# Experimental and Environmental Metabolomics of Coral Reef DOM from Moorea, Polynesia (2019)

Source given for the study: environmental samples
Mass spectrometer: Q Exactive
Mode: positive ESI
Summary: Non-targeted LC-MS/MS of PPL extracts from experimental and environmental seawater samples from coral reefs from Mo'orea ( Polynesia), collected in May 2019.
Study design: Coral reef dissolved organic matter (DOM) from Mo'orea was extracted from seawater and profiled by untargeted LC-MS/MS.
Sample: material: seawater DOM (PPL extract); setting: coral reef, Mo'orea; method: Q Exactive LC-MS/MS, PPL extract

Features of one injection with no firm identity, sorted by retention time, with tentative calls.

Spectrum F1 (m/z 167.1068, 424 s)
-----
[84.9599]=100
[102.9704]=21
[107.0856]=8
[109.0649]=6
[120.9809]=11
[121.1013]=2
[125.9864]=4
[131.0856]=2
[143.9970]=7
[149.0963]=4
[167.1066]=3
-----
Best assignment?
Ion formula probably C10H15O2+. Some main peaks are unassigned, so the spectrum may be mixed.

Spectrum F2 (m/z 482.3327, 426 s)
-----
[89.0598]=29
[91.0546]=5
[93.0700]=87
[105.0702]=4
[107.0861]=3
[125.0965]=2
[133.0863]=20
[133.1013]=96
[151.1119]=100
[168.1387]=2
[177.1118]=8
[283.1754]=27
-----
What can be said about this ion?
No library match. Tentative formulas, best first: C23H48NO9+ (score 0.86, explains 84%). If right, neutral C23H44O9, [M+NH4]+. Under C23H48NO9+: peaks explained: 283.1754 C12H27O7+, 177.1118 C8H17O4+, 151.1119 C10H15O+, 133.1013 C10H13+, 133.0863 C6H13O3+, 93.0700 C7H9+, 91.0546 C7H7+, 89.0598 C4H9O2+.

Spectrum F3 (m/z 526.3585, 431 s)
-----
[81.0699]=2
[87.0442]=2
[89.0598]=31 C4H9O2+
[91.0542]=6 C7H7+
[93.0700]=97 C7H9+
[95.0492]=3
[105.0699]=6 C8H9+
[125.0963]=3
[133.0863]=27 C6H13O3+
[133.1012]=100 C10H13+
[151.1118]=88 C10H15O+
[177.1126]=5 C8H17O4+
[221.1382]=2
[239.1489]=2
[327.2018]=20 C14H31O8+ (loss of C11H21NO2)
-----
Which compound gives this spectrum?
Ion formula probably C25H52NO10+. Confidence 0.51.

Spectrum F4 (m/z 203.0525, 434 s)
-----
[84.9598]=1
[97.0107]=3 C5H5S+ (loss of C7H6O)
[97.1013]=3
[107.0856]=2
[109.0107]=4 C6H5S+ (loss of C6H6O)
[125.0056]=26 C6H5OS+ (loss of C6H6)
[125.0962]=3
[143.0855]=2 C11H11+ (loss of COS)
[145.0648]=1
[157.1013]=6
[161.0962]=2
[162.0074]=1
[175.0756]=3
[185.0424]=3 C12H9S+ (loss of H2O)
[185.0961]=7
[185.1319]=2
[186.0499]=39 C12H10S+•
[203.0526]=100 precursor
-----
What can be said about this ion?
[M+H]+ of C12H10OS; best candidate, uncertain: Diphenylsulfoxide, [O-][S+](c1ccccc1)c1ccccc1. Likely class: Benzene and substituted derivatives. Confidence 0.62.
Chance of each structure for C12H10OS [M+H]+: Diphenylsulfoxide, [O-][S+](c1ccccc1)c1ccccc1 0.62; not listed 0.38

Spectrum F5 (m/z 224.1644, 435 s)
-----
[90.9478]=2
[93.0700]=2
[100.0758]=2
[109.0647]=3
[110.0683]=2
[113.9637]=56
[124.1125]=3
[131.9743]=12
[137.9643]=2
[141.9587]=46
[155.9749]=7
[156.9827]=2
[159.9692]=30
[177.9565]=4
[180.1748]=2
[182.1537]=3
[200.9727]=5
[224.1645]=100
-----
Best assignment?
Composition C13H22NO2+; not identified further. This scan alone may not settle the call. Some main peaks are unassigned, so the spectrum may be mixed.

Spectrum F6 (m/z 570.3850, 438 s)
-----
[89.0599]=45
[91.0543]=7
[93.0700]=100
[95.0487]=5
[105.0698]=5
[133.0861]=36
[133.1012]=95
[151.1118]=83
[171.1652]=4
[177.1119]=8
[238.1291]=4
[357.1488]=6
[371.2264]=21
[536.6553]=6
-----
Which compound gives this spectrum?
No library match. Tentative formulas, best first: C27H56NO11+ (score 0.84, explains 82%). If right, neutral C27H52O11, [M+NH4]+. Under C27H56NO11+: main product ions: 238.1291 C9H20NO6+, 177.1119 C8H17O4+, 151.1118 C10H15O+, 133.1012 C10H13+, 133.0861 C6H13O3+, 105.0698 C8H9+, 95.0487 C6H7O+, 93.0700 C7H9+, 91.0543 C7H7+, 89.0599 C4H9O2+.

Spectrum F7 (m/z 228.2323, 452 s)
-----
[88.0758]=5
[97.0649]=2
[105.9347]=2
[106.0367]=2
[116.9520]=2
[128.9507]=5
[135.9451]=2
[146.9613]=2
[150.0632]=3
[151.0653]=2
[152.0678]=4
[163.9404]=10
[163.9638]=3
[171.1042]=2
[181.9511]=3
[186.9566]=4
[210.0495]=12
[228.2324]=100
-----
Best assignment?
Ion formula probably C14H30NO+. This scan alone may not settle the call.

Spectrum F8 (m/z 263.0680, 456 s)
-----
[81.0701]=37 C6H9+ (loss of C6H7KO4)
[93.0700]=26 C7H9+ (loss of C5H7KO4)
[95.0855]=36 C7H11+ (loss of C5H5KO4)
[105.0699]=43 C8H9+ (loss of C4H7KO4)
[107.0859]=22 C8H11+ (loss of C4H5KO4)
[109.0648]=21 C7H9O+ (loss of C5H7KO3)
[121.1015]=22 C9H13+ (loss of C3H3KO4)
[133.1013]=24 C10H13+ (loss of C2H3KO4)
[135.1172]=20 C10H15+ (loss of C2HKO4)
[147.0804]=25 C10H11O+ (loss of C2H5KO3)
[149.0957]=21 C10H13O+ (loss of C2H3KO3)
[161.0963]=23 C11H13O+ (loss of CH3KO3)
[189.0912]=26 C12H13O2+ (loss of H3KO2)
[203.1434]=100
[217.1227]=30
[245.1181]=22
[245.1524]=59
[263.0687]=32 precursor
-----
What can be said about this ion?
Ion formula probably C12H16KO4+. Another ion of the same compound would help confirm this. Confidence 0.83.

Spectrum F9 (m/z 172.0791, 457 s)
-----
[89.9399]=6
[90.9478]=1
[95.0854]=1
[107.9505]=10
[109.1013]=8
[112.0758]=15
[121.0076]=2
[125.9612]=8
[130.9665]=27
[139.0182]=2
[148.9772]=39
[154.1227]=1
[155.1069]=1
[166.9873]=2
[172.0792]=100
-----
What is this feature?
Ion formula probably C8H14NOS+. This scan alone may not settle the call.

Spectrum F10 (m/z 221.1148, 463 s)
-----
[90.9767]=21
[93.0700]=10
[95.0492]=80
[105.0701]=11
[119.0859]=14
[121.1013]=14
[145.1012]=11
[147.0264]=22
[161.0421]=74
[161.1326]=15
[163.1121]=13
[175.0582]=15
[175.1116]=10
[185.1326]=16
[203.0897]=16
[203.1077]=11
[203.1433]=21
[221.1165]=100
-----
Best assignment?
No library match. No formula scored well. By mass alone: 121.1013 C9H13+, 95.0492 C6H7O+, 93.0700 C7H9+.

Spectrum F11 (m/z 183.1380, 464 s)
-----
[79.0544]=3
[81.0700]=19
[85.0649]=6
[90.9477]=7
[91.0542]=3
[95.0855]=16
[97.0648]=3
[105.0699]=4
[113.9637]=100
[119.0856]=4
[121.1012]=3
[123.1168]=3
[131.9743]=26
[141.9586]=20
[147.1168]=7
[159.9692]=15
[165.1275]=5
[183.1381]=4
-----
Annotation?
Ion C11H19O2+, likely [M+H]+ of C11H18O2; structure open. Some main peaks are unassigned, so the spectrum may be mixed.

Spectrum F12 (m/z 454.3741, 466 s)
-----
[81.0702]=2
[85.1014]=14 C6H13+
[87.0442]=3
[89.0598]=100 C4H9O2+
[95.0856]=2
[97.1014]=4
[117.0914]=2
[133.0860]=53 C6H13O3+
[137.1330]=3
[155.1429]=3
[177.1124]=14 C8H17O4+
[195.1226]=3
[239.1491]=3
[243.2322]=6 C15H31O2+
[281.1396]=2
[283.1752]=24 C12H27O7+ (loss of C11H25N)
[287.2590]=2
[437.3480]=19 C23H49O7+ (loss of NH3)
-----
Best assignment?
[M+NH4]+ of C23H48O7; a weak lead is CCCCCCCCCCCOCCOCCOCCOCCOCCOCCO or something close to it. Likely class: Organooxygen compounds. Confidence 0.66.
Chance of each structure for C23H48O7 [M+NH4]+: CCCCCCCCCCCOCCOCCOCCOCCOCCOCCO 0.66; not listed 0.34

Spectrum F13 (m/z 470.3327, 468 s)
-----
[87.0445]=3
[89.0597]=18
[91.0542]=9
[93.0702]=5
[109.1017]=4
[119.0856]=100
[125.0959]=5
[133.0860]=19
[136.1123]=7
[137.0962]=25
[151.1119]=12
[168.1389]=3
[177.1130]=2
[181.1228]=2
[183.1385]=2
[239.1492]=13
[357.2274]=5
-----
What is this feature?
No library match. Tentative formulas, best first: C22H48NO9+ (score 0.65, explains 89%). If right, neutral C22H44O9, [M+NH4]+. Under C22H48NO9+: main product ions: 357.2274 C19H33O6+, 239.1492 C10H23O6+, 151.1119 C10H15O+, 137.0962 C9H13O+, 133.0860 C6H13O3+, 125.0959 C8H13O+, 119.0856 C9H11+, 109.1017 C8H13+, 93.0702 C7H9+, 91.0542 C7H7+, 89.0597 C4H9O2+.

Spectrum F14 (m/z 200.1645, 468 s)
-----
[81.0701]=73 C6H9+ (loss of C5H13NO2)
[85.0649]=41 C5H9O+ (loss of C6H13NO)
[88.9686]=19
[95.0856]=67 C7H11+ (loss of C4H11NO2)
[105.0699]=11 C8H9+ (loss of C3H13NO2)
[107.9505]=11
[119.0855]=11 C9H11+ (loss of C2H11NO2)
[121.1012]=10 C9H13+ (loss of C2H9NO2)
[123.1168]=13 C9H15+ (loss of C2H7NO2)
[128.9508]=100
[135.9455]=31
[146.9614]=36
[147.1169]=45 C11H15+ (loss of 2 H2O + NH3)
[153.9561]=10
[158.9614]=32
[165.1276]=31 C11H17O+ (loss of H2O + NH3)
[176.9718]=10
[183.1380]=16 C11H19O2+ (loss of NH3)
-----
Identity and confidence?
Composition C11H22NO2+; not identified further. Confidence 0.96.

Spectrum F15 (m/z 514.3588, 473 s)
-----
[87.0444]=4
[89.0598]=24 C4H9O2+
[91.0543]=10 C7H7+
[93.0699]=5 C7H9+
[109.1012]=4 C8H13+
[117.0910]=2
[119.0856]=100 C9H11+
[125.0961]=8 C8H13O+
[131.0704]=4 C6H11O3+
[133.0861]=12 C6H13O3+
[136.1120]=7
[137.0962]=21 C9H13O+
[151.1120]=16 C10H15O+
[168.1384]=4 C10H18NO+
[177.1121]=7 C8H17O4+
[181.1218]=2
[283.1754]=12 C12H27O7+
[401.2545]=3
-----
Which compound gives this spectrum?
Ion C24H52NO10+, likely [M+NH4]+ of C24H48O10; structure open. This scan alone may not settle the call. Confidence 0.87.
Chance of each structure for C24H48O10 [M+NH4]+: CC(O)COC(C)COC(C)COC(C)COC(C)COC(C)COC(C)COC(C)C(=O)O (in silico) 0.10; CC(O)COC(C)COC(C)COC(C)COC(C)COC(C)COC(C)COCCC(=O)O 0.08; CC(O)COC(C)COC(C)COC(C)C(=O)OC(C)COC(C)COC(C)COC(C)CO 0.04; not listed 0.78

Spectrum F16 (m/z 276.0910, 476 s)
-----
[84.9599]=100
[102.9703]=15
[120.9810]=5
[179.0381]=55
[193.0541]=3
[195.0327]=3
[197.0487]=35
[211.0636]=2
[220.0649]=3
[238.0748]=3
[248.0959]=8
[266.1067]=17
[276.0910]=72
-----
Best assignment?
Likely calcium adduct ion: CaC13H18NO3+. Confidence 0.61.

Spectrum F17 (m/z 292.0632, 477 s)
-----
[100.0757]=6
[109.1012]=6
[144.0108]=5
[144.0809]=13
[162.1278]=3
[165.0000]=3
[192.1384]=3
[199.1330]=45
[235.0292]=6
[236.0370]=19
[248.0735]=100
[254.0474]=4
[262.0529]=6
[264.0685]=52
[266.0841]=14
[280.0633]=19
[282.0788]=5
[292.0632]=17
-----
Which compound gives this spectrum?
Reads as metal adduct ion. Confidence 0.55.

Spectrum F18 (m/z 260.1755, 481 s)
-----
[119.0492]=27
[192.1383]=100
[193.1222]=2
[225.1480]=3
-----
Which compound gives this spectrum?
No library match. Tentative formulas, best first: C15H22N3O+ (score 0.86, explains 86%). Under C15H22N3O+: main product ions: 192.1383 C12H18NO+, 119.0492 C8H7O+.

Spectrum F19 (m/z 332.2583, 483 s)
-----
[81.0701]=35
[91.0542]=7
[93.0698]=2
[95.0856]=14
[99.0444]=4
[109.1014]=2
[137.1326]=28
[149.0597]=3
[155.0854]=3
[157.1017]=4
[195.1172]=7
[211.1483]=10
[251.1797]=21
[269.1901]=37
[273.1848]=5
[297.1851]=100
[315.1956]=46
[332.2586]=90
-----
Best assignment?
Ion formula probably C21H34NO2+.

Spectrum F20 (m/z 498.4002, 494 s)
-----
[85.1013]=19 C6H13+
[87.0445]=4
[89.0598]=100 C4H9O2+
[97.0649]=12 C6H9O+
[97.1016]=4
[99.1172]=3
[115.0755]=48 C6H11O2+
[117.0910]=16 C6H13O2+
[133.0860]=56 C6H13O3+
[155.1797]=2
[175.1330]=5 C9H19O3+
[177.1122]=16 C8H17O4+
[233.1752]=2
[243.2330]=6
[283.1772]=3
[287.2589]=5
[327.2013]=11 C14H31O8+ (loss of C11H25N)
[481.3736]=18 C25H53O8+ (loss of NH3)
-----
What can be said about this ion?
[M+NH4]+ of C25H52O8; a weak lead is CCCCCCCCCCCOCCOCCOCCOCCOCCOCCOCCO or something close to it. Likely class: Organooxygen compounds. Confidence 0.51.
Chance of each structure for C25H52O8 [M+NH4]+: CCCCCCCCCCCOCCOCCOCCOCCOCCOCCOCCO 0.33; not listed 0.67

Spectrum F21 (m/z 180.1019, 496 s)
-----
[97.9914]=2
[108.0806]=2
[113.9638]=6
[116.0022]=2
[120.0445]=5 C7H6NO+ (loss of C3H8O)
[131.9744]=2
[137.0471]=24 C7H7NO2+•
[152.0707]=82 C8H10NO2+ (loss of C2H4)
[165.0787]=21 C9H11NO2+•
[180.1019]=100 precursor
-----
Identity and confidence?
[M+H]+ of C10H13NO2; best candidate, uncertain: ethyl 4-(methylamino)benzoate, CCOC(=O)c1ccc(NC)cc1. Likely class: Benzene and substituted derivatives. Confidence 0.54.
Chance of each structure for C10H13NO2 [M+H]+: ethyl 4-(methylamino)benzoate, CCOC(=O)c1ccc(NC)cc1 0.54; not listed 0.46

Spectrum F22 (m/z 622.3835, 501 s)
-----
[85.1013]=19 C6H13+
[87.0443]=4 C4H7O2+
[89.0598]=100 C4H9O2+
[97.1012]=3
[99.1169]=3
[117.0908]=5 C6H13O2+
[133.0860]=59 C6H13O3+
[155.1791]=4
[177.1123]=19 C8H17O4+
[221.1384]=6 C10H21O5+
[239.1486]=2
[243.2322]=8 C15H31O2+
[283.1758]=3
[287.2579]=7 C17H35O3+
[327.2014]=3
[371.2281]=12 C16H35O9+
[525.4000]=45 C27H57O9+ (loss of H3NO3S)
[542.4271]=18
-----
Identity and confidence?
Ion C27H60NO12S+, likely [M+NH4]+ of C27H56O12S; structure open. Likely class: Organic sulfuric acids and derivatives. Confidence 0.89.
Chance of each structure for C27H56O12S [M+NH4]+: CCCCCCCCCCCOCCOCCOCCOCCOCCOCCOCCOCCOS(=O)(=O)O (in silico) 0.16; not listed 0.84

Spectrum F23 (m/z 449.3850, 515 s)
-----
[100.1121]=12 C6H14N+ (piece *NC1CCCCC1)
[143.1179]=2
[225.1962]=100 C13H25N2O+
[383.0986]=7
[385.1151]=4
[403.1237]=14
[421.1346]=9
[426.1395]=6
-----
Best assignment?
Likely Dicyclohexylurea, O=C(NC1CCCCC1)NC1CCCCC1 (C13H24N2O, [2M+H]+). Likely class: Organic carbonic acids and derivatives. Another ion of the same compound would help confirm this. Confidence 0.85.

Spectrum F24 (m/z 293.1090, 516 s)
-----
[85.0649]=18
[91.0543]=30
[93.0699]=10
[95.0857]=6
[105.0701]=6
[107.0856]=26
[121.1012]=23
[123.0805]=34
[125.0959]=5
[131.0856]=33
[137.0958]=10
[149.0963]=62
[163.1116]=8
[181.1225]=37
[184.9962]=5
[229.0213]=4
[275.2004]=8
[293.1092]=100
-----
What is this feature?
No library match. No formula scored well. By mass alone: 137.0958 C9H13O+, 125.0959 C8H13O+, 123.0805 C8H11O+, 107.0856 C8H11+, 95.0857 C7H11+, 93.0699 C7H9+, 91.0543 C7H7+, 85.0649 C5H9O+.

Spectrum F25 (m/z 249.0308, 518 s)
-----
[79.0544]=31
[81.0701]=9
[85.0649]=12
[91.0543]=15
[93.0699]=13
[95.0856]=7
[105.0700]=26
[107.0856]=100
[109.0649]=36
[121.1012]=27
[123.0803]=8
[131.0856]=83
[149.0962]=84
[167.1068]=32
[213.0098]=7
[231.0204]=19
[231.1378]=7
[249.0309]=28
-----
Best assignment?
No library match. No formula scored well. Mass differences fit H2O to 231.0204. By mass alone: 105.0700 C8H9+, 91.0543 C7H7+, 79.0544 C6H7+.
